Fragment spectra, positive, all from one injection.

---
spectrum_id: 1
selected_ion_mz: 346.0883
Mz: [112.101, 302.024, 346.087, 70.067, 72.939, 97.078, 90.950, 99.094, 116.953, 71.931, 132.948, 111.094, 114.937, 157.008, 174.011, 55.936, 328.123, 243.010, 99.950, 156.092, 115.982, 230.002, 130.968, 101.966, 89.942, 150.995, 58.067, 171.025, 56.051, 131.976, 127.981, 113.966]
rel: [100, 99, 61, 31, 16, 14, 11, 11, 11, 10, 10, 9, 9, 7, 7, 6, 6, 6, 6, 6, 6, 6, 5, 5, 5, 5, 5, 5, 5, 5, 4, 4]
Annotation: Probably not a sample metabolite as such: calcium adduct ion, CaC17H21NO2Cl+. Observed at 6.3 min.

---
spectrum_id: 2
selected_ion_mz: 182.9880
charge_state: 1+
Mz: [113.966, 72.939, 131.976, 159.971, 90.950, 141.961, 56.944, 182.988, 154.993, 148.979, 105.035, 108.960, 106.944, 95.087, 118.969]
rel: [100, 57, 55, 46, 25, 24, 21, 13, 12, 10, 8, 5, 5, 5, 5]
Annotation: Likely inorganic or metal-containing ion. Observed at 6.3 min.

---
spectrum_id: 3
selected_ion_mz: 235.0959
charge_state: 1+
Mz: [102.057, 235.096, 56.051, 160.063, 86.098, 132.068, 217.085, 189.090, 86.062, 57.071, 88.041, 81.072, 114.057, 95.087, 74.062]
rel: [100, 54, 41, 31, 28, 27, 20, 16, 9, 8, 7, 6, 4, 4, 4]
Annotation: Losses from the precursor: H2O to 217.085. Low-mass fragments fit 160.063 C7H6N5+. Observed at 6.3 min.

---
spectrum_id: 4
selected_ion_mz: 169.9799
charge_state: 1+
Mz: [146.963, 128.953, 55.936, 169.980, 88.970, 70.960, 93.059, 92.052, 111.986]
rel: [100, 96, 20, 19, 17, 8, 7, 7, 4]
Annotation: Likely inorganic or metal-containing ion. Observed at 6.4 min.

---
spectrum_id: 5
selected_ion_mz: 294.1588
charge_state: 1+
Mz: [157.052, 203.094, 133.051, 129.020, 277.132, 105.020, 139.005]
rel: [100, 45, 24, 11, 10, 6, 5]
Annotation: No confident match or formula. Observed at 6.7 min.

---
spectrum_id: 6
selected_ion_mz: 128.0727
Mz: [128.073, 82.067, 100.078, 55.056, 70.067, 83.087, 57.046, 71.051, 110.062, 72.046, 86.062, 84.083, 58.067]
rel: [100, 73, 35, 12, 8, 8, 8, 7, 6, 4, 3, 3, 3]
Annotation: Losses from the precursor: CO to 100.078, CH2O2 to 82.067. Observed at 6.8 min.

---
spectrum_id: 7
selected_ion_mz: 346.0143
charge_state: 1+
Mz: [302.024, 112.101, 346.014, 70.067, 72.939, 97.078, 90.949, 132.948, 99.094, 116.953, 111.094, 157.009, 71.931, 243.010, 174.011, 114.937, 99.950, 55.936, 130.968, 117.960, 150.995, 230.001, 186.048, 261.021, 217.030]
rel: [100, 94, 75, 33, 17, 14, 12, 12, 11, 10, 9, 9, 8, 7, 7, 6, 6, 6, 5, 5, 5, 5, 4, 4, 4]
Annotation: Probably not a sample metabolite as such: calcium adduct ion, CaC15H13NO4Cl+. Observed at 6.8 min.

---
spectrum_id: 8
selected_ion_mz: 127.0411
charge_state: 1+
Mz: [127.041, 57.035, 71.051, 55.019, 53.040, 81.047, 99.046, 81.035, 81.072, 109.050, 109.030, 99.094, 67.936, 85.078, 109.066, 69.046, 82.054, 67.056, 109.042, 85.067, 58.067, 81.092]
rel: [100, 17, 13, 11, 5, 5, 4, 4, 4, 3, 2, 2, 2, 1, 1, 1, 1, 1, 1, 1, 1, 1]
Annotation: Losses from the precursor: H2O to 109.030, CO to 99.046, CH2O2 to 81.035, C2H2O3 to 53.040. Observed at 6.9 min.

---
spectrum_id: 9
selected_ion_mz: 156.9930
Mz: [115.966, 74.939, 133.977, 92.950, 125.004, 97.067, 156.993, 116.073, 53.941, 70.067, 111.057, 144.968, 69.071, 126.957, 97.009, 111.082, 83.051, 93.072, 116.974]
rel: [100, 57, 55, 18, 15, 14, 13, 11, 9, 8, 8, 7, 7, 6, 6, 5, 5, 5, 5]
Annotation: Likely inorganic or metal-containing ion. Observed at 7.0 min.

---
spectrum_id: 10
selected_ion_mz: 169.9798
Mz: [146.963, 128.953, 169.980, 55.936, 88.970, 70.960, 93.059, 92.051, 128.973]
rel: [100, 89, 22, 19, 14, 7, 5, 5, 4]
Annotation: Likely inorganic or metal-containing ion. Observed at 7.0 min.

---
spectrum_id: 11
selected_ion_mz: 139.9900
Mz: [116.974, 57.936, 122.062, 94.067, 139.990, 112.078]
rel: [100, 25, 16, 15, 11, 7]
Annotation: Likely inorganic or metal-containing ion. Observed at 7.0 min.

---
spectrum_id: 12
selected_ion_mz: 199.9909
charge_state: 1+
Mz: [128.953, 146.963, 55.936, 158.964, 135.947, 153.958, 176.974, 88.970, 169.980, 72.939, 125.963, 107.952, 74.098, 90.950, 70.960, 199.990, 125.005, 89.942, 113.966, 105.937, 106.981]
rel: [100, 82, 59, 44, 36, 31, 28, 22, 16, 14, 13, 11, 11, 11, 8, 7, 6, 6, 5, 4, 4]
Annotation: Likely inorganic or metal-containing ion. Observed at 7.1 min.

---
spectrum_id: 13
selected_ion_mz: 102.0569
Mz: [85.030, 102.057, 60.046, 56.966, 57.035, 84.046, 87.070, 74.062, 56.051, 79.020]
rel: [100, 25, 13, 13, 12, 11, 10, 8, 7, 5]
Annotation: Losses from the precursor: NH3 to 85.030, H2O to 84.046, C2H2O to 60.046, CH3NO to 57.035. Observed at 7.1 min.

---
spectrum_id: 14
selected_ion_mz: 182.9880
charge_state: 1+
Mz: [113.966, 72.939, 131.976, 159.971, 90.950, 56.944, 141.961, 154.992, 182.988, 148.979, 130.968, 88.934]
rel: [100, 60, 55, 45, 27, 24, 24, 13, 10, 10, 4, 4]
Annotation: Likely inorganic or metal-containing ion. Observed at 7.2 min.

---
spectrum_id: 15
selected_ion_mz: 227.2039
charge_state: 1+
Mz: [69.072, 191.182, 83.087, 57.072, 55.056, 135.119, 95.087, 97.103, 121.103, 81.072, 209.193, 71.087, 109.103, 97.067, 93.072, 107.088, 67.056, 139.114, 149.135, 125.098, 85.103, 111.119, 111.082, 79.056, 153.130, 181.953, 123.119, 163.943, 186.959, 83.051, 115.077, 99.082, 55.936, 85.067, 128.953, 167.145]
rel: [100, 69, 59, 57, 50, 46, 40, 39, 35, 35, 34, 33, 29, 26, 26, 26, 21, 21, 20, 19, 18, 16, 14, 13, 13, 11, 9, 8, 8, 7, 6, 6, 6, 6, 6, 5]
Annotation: Losses from the precursor: H2O to 209.193, 2 H2O to 191.182. Observed at 7.2 min.

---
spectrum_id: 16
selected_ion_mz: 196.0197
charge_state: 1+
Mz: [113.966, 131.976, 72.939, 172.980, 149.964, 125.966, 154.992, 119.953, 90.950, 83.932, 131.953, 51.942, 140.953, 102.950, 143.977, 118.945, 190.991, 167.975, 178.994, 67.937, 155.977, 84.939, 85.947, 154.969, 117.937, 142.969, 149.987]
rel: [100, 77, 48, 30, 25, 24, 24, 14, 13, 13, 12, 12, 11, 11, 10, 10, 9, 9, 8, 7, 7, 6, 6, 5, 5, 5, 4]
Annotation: Likely inorganic or metal-containing ion. Observed at 7.2 min.

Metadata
Organism or sample type: Homo sapiens
Study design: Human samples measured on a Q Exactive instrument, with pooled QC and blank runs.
Method: Q Exactive
Study: data grenoble-08-06-2020-blabla
